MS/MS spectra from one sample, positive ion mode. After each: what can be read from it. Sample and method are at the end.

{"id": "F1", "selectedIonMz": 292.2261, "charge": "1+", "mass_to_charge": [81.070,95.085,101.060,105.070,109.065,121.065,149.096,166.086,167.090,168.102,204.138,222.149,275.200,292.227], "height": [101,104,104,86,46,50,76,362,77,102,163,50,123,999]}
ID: Precursor loses NH3 to 275.200. Candidate ion formulas, none certain: C18H30NO2+ (score 0.81, explains 91%). Under C18H30NO2+: assigned ions: 275.200 C18H27O2+, 222.149 C13H20NO2+, 204.138 C13H18NO+, 168.102 C9H14NO2+, 166.086 C9H12NO2+, 149.096 C10H13O+, 121.065 C8H9O+, 109.065 C7H9O+, 105.070 C8H9+, 101.060 C5H9O2+, 95.085 C7H11+, 81.070 C6H9+. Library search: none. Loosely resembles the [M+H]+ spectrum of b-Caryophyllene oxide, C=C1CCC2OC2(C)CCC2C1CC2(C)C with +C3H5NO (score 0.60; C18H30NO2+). tR 222 s.

{"id": "F2", "selectedIonMz": 371.1936, "charge": "1+", "mass_to_charge": [70.065,84.081,86.096,89.060,93.070,124.076,126.092,138.091,216.100,228.100,246.110,247.116,341.184,371.194], "height": [21,49,38,34,16,50,39,42,16,35,345,114,54,999], "annotation": ["C4H8N+","C5H10N+","C5H12N+","","C7H9+","C7H10NO+","C7H12NO+","C8H12NO+","C11H15NNaO2+ loss of C8H13NO2","C12H15NNaO2+ loss of C7H13NO2","C12H17NNaO3+ loss of C7H11NO","","C18H26N2NaO3+ loss of CH2O","C19H28N2NaO4+ (precursor)"]}
ID: Tentative composition C19H28N2NaO4+. tR 223 s.

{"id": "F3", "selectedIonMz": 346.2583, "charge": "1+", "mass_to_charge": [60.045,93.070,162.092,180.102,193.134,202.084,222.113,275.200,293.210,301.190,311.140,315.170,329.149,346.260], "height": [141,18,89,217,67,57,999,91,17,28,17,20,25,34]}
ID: Tentative composition C18H36NO5+. The call may need more than this one scan. Much of the strong signal is not assigned to this ion. tR 224 s.

{"id": "F4", "selectedIonMz": 377.2797, "charge": "1+", "mass_to_charge": [84.081,86.097,107.049,124.075,130.086,156.138,178.159,180.102,252.123,262.217,307.238,333.291,341.184,377.280], "height": [187,84,11,22,157,26,233,30,25,25,54,33,41,999], "annotation": ["C5H10N+","C5H12N+","C7H7O+","C7H10NO+","C6H12NO2+","C9H18NO+","C12H20N+ loss of C10H17NO3","C10H14NO2+ loss of C12H23NO","","C17H28NO+ loss of C5H9NO2","C18H31N2O2+ loss of C4H6O","C21H37N2O+ loss of CO2","","C22H37N2O3+ (precursor)"]}
ID: Tentative composition C22H37N2O3+. tR 225 s.

{"id": "F5", "selectedIonMz": 300.1583, "charge": "1+", "mass_to_charge": [84.081,89.060,119.086,131.049,133.086,180.102,187.037,241.134,273.158,282.148,283.108,283.149,283.178,300.159], "height": [11,51,10,12,19,35,19,45,14,712,38,61,13,999], "annotation": ["","","","","","C10H14NO2+ loss of C8H8O","","","","C18H20NO2+ loss of H2O","","","","C18H22NO3+ (precursor)"]}
ID: Tentative composition C18H22NO3+. tR 226 s.
Ranked candidates for C18H21NO3 [M+H]+: Erythravine, COc1cc2c(cc1OC)C13CC(O)C=CC1=CCN3CC2, p=0.12; something else, p=0.88

{"id": "F6", "selectedIonMz": 347.1962, "charge": "1+", "mass_to_charge": [60.045,160.134,162.092,164.107,166.086,173.118,180.102,189.016,199.131,222.113,223.116,232.155,287.139,347.191], "height": [697,97,61,71,67,55,333,51,191,999,83,50,315,41], "annotation": ["C2H6NO+","C8H18NO2+ loss of C11H9NO2","C10H12NO+ loss of C9H15NO3","C10H14NO+ loss of C9H13NO3","C9H12NO2+ loss of C10H15NO2","C9H17O3+ loss of C10H10N2O","C10H14NO2+ loss of C9H13NO2","","","C12H16NO3+ loss of C7H11NO","","C11H22NO4+ loss of C8H5N","C16H19N2O3+ loss of C3H8O",""]}
ID: Tentative composition C19H27N2O4+. tR 227 s.

{"id": "F7", "selectedIonMz": 326.2108, "charge": "1+", "mass_to_charge": [79.054,103.054,105.070,106.073,202.083,204.138,326.211], "height": [12,12,971,33,17,26,999], "annotation": ["","","C8H9+","","","","C21H28NO2+ (precursor)"]}
ID: Tentative composition C21H28NO2+. tR 227 s.

{"id": "F8", "selectedIonMz": 518.2911, "charge": "1+", "mass_to_charge": [70.065,72.081,84.081,86.097,104.107,116.071,124.076,146.982,180.102,303.169,335.219,398.341,399.348,518.288], "height": [300,75,290,548,913,98,165,69,786,89,244,999,163,870], "annotation": ["C4H8N+","C4H10N+","C5H10N+","C5H12N+","C5H14NO+","C5H10NO2+","C7H10NO+","","C10H14NO2+","","C18H32NaO4+ loss of C9H13NOS","C25H45NNaO+ loss of C2O4S","","C27H45NNaO5S+ (precursor)"]}
ID: Tentative composition C27H45NNaO5S+. tR 228 s.

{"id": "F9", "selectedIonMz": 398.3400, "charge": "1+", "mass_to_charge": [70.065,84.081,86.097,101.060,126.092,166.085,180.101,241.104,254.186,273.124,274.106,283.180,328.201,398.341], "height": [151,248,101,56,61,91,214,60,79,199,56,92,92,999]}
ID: Low-mass fragments fit 126.092 C7H12NO+, 101.060 C5H9O2+, 86.097 C5H12N+, 84.081 C5H10N+, 70.065 C4H8N+. No formula scored well. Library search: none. tR 228 s.

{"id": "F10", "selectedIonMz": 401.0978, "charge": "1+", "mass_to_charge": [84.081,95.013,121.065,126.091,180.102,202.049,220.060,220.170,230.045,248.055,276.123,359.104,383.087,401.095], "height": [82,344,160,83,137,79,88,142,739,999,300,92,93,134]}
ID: Low-mass fragments fit 126.091 C7H12NO+, 121.065 C8H9O+, 95.013 C5H3O2+, 84.081 C5H10N+. No formula scored well. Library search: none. tR 234 s.

{"id": "F11", "selectedIonMz": 514.2337, "charge": "1+", "mass_to_charge": [70.065,107.049,114.055,130.065,147.044,180.102,222.092,236.107,248.107,262.106,285.123,328.134,391.165,497.206], "height": [93,697,100,999,177,110,73,674,171,105,411,136,243,129], "annotation": ["C4H8N+","C7H7O+","C5H8NO2+","C9H8N+","C9H7O2+","C10H14NO2+","C15H12NO+","C16H14NO+","C17H14NO+","","C16H17N2O3+","C22H18NO2+ loss of C8H14N2O3","C23H23N2O4+ loss of C7H9NO","C30H29N2O5+ loss of NH3"]}
ID: Likely formula C30H31N3O5 ([M+H]+, ion C30H32N3O5+). tR 234 s.

{"id": "F12", "selectedIonMz": 342.2066, "charge": "1+", "mass_to_charge": [81.070,84.081,105.070,106.073,123.117,141.127,146.058,149.023,180.102,182.117,196.133,202.084,325.151,342.206], "height": [65,30,999,60,55,29,54,28,31,232,73,404,188,901], "annotation": ["C6H9+","","C8H9+","","C9H15+","","","","","C10H16NO2+ loss of C11H12O","C11H18NO2+ loss of C10H10O","","","C21H28NO3+ (precursor)"]}
ID: Tentative composition C21H28NO3+. tR 236 s.

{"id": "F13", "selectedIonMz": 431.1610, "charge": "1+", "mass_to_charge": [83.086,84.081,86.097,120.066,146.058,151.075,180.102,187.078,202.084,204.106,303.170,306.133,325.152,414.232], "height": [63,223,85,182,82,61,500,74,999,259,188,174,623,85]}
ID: Low-mass fragments fit 120.066 C4H10NO3+, 86.097 C5H12N+, 84.081 C5H10N+, 83.086 C6H11+. Candidate ion formulas, none certain: C20H28N2NaO5S+ (score 0.17, explains 93%); C22H24FN2O6+ (score 0.14, explains 90%). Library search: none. tR 236 s.

{"id": "F14", "selectedIonMz": 363.1914, "charge": "1+", "mass_to_charge": [83.086,126.091,150.091,178.086,180.102,182.118,220.097,221.101,234.221,238.107,250.105,327.123,345.181,363.188], "height": [53,130,77,278,45,46,999,70,55,303,135,131,43,190], "annotation": ["C6H11+","C7H12NO+","C9H12NO+","C10H12NO2+ loss of C9H15NO3","C10H14NO2+ loss of C9H13NO3","C10H16NO2+ loss of C9H11NO3","C12H14NO3+ loss of C7H13NO2","","","C12H16NO4+ loss of C7H11NO","","","C19H25N2O4+ loss of H2O","C19H27N2O5+ (precursor)"]}
ID: Likely formula C19H26N2O5 ([M+H]+, ion C19H27N2O5+). tR 238 s.

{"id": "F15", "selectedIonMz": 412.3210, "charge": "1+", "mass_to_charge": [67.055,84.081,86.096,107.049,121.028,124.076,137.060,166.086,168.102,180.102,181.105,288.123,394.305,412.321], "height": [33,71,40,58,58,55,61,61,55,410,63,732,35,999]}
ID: Tentative composition C27H42NO2+. tR 239 s.

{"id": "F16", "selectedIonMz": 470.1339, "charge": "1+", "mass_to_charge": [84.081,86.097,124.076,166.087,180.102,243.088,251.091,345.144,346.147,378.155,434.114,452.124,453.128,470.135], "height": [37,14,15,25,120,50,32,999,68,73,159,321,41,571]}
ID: Precursor loses H2O to 452.124, 2 H2O to 434.114. No formula scored well. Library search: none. tR 239 s.

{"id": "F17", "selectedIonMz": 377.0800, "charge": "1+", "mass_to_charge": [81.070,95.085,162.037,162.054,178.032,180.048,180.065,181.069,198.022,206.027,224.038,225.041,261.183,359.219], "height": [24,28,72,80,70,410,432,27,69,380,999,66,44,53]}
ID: Candidate ion formulas, none certain: C17H17N2O6S+ (score 0.77, explains 86%). The first would be C17H16N2O6S as [M+H]+. Under C17H17N2O6S+: peaks explained: 224.038 C10H10NO3S+, 206.027 C10H8NO2S+, 198.022 C8H8NO3S+, 180.065 C9H10NO3+, 180.048 C9H10NOS+, 178.032 C9H8NOS+, 162.054 C9H8NO2+, 162.037 C9H8NS+. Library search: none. tR 240 s.

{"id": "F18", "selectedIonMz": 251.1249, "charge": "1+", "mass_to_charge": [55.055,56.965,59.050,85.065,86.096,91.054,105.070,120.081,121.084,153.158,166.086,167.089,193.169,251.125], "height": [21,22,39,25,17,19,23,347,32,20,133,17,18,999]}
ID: Low-mass fragments fit 120.081 C8H10N+, 85.065 C5H9O+, 59.050 C3H7O+, 55.055 C4H7+. No formula scored well. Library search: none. tR 241 s.

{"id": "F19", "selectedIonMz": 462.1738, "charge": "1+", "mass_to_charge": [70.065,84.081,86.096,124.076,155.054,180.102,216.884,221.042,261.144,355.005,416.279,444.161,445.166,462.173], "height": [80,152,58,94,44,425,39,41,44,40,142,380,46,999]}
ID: Candidate ion formulas, none certain: C21H29NNaO9+ (score 0.89, explains 66%). The first would be C21H29NO9 as [M+Na]+. Under C21H29NNaO9+: main product ions: 444.161 C21H27NNaO8+, 221.042 C9H10NaO5+, 180.102 C10H14NO2+, 124.076 C7H10NO+, 86.096 C5H12N+, 84.081 C5H10N+, 70.065 C4H8N+. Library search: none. tR 241 s.

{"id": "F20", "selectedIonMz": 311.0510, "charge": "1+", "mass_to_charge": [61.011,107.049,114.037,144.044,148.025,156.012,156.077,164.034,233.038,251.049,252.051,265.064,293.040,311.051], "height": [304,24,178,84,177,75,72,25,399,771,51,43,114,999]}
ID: Precursor loses H2O to 293.040. Candidate ion formulas, none certain: C13H15N2O3S2+ (score 0.20, explains 93%). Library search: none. tR 243 s.

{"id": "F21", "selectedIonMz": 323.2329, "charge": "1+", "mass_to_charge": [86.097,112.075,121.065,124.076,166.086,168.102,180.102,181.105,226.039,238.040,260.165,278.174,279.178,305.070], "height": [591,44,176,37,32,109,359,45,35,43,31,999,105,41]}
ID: Precursor loses C2H7N to 278.174. Candidate ion formulas, none certain: C18H31N2O3+ (score 0.62, explains 70%). The first would be C18H30N2O3 as [M+H]+. Under C18H31N2O3+: fragments: 278.174 C16H24NO3+, 180.102 C10H14NO2+, 168.102 C9H14NO2+, 121.065 C8H9O+, 112.075 C6H10NO+, 86.097 C5H12N+. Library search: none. tR 243 s.

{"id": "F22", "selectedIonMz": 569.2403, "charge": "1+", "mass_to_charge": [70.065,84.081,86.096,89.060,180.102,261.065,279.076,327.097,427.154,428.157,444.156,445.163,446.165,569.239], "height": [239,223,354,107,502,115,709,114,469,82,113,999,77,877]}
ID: Low-mass fragments fit 89.060 C4H9O2+, 86.096 C5H12N+, 84.081 C5H10N+, 70.065 C4H8N+. No formula scored well. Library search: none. tR 244 s.

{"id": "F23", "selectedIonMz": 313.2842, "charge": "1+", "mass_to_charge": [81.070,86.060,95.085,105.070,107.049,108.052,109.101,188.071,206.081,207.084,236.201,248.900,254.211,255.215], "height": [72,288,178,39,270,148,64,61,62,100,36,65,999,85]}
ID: Precursor loses C3H9N to 254.211. Low-mass fragments fit 109.101 C8H13+, 107.049 C7H7O+, 95.085 C7H11+, 86.060 C4H8NO+, 81.070 C6H9+. Candidate ion formulas, none certain: C18H37N2O2+ (score 0.20, explains 66%). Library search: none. tR 244 s.

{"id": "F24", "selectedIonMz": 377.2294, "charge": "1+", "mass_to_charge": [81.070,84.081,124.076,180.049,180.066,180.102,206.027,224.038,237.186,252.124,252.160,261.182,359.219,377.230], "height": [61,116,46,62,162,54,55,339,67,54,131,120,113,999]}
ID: Precursor loses H2O to 359.219. Low-mass fragments fit 124.076 C7H10NO+, 84.081 C5H10N+, 81.070 C6H9+. No formula scored well. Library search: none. tR 244 s.

{"id": "F25", "selectedIonMz": 307.2006, "charge": "1+", "mass_to_charge": [55.055,83.086,122.096,123.099,126.091,164.107,182.117,183.121,247.180,248.183,289.191,307.201], "height": [20,38,356,12,71,111,999,48,178,16,19,96], "annotation": ["","","C8H12N+ loss of C9H15NO3","","C7H12NO+ loss of C10H15NO2","C10H14NO+ loss of C7H13NO2","C10H16NO2+ loss of C7H11NO","","C15H23N2O+ loss of C2H4O2","","","C17H27N2O3+ (precursor)"]}
ID: Tentative composition C17H27N2O3+. tR 245 s.

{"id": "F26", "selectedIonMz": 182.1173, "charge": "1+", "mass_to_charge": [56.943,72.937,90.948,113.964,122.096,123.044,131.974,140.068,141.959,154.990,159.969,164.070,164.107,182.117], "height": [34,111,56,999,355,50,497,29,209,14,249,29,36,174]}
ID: Tentative composition C10H16NO2+. This ion alone may not settle the call. Much of the strong signal is not assigned to this ion. tR 246 s.

{"id": "F27", "selectedIonMz": 436.2200, "charge": "1+", "mass_to_charge": [124.076,126.091,130.065,131.069,136.075,138.091,152.071,164.071,165.074,166.086,180.102,182.081,289.153,307.165], "height": [55,97,999,50,45,53,41,545,34,47,48,465,34,34], "annotation": ["C7H10NO+","C7H12NO+","C9H8N+","","C8H10NO+","C8H12NO+","C8H10NO2+","C9H10NO2+","","C9H12NO2+","C10H14NO2+","C9H12NO3+","",""]}
ID: Tentative composition C25H30N3O4+. tR 246 s.

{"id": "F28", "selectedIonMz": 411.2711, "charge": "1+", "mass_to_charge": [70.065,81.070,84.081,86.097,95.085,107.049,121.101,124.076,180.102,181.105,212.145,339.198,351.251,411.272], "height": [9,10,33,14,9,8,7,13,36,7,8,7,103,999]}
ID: Precursor loses C2H4O2 to 351.251. Low-mass fragments fit 124.076 C7H10NO+, 121.101 C9H13+, 95.085 C7H11+, 86.097 C5H12N+, 84.081 C5H10N+, 81.070 C6H9+, 70.065 C4H8N+. No formula scored well. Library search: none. tR 246 s.

{"id": "F29", "selectedIonMz": 273.0865, "charge": "1+", "mass_to_charge": [81.070,93.070,95.086,137.059,189.055,204.933,227.081,232.928,240.053,250.939,255.076,255.146,256.079,273.086], "height": [23,25,25,29,112,33,67,100,30,37,366,24,25,999], "annotation": ["C6H9+ loss of C8H4N2O4","C7H9+ loss of C7H4N2O4","","C8H9O2+ loss of C6H4N2O2","C11H9O3+ loss of C3H4N2O","","C13H11N2O2+ loss of CH2O2","","","","C14H11N2O3+ loss of H2O","","","C14H13N2O4+ (precursor)"]}
ID: Likely formula C14H12N2O4 ([M+H]+, ion C14H13N2O4+). This scan alone may not settle the call. tR 247 s.
Ranked candidates for C14H12N2O4 [M+H]+: 2-hydroxy-5-[(2-methoxyphenyl)diazenyl]benzoic acid, COc1ccccc1N=Nc1ccc(O)c(C(=O)O)c1, p=0.16; CN1C(=O)c2cccc(O)c2Nc2c(O)cc(O)cc21, p=0.03; something else, p=0.81

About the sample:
Organism or sample type: Homo sapiens
Acquired on: Q Exactive
Preparation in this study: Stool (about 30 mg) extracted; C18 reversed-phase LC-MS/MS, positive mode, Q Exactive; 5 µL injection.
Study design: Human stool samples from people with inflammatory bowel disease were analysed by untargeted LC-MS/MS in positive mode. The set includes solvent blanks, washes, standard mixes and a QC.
This injection: method: C18 reversed-phase, positive mode, Q Exactive; clinical group: inflammatory bowel disease; material: feces
Data set: SEED - Hyperbaric
Tags: stool
MassIVE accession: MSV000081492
